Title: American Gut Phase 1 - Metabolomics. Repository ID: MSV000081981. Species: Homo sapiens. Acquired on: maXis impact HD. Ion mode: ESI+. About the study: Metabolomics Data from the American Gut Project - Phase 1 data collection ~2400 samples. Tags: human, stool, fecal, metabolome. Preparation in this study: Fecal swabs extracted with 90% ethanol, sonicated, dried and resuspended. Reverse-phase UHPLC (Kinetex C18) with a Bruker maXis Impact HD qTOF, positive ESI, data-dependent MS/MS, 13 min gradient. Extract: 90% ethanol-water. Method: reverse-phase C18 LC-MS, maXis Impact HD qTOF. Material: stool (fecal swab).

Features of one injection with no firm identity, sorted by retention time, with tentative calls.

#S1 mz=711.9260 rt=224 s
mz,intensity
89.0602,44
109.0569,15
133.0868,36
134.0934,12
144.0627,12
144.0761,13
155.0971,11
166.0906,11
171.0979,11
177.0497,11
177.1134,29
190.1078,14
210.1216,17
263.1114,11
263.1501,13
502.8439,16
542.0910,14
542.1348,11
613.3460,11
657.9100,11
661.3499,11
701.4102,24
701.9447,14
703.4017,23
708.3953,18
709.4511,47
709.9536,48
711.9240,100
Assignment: Fragments with one fitting formula: 133.0868 C6H13O3+, 89.0602 C4H9O2+. Possible markers: 133.0868 (polyethylene glycol unit), 89.0602 (polyethylene glycol unit).

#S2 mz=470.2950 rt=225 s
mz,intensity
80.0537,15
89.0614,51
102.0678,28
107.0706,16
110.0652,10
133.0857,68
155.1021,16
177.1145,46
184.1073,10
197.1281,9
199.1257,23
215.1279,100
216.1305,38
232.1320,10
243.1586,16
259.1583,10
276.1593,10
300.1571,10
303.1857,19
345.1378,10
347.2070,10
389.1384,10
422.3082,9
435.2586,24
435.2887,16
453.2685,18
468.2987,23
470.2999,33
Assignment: Tentative composition C21H44NO10+. This scan alone may not settle the call.

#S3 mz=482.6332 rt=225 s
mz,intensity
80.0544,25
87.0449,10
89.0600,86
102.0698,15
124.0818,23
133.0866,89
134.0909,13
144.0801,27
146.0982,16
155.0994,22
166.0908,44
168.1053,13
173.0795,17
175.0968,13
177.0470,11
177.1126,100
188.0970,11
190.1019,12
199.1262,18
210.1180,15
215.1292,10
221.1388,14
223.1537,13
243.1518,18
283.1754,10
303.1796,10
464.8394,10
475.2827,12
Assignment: Fragments with one fitting formula: 133.0866 C6H13O3+, 89.0600 C4H9O2+, 87.0449 C4H7O2+. Possible markers: 133.0866 (polyethylene glycol unit), 89.0600 (polyethylene glycol unit).
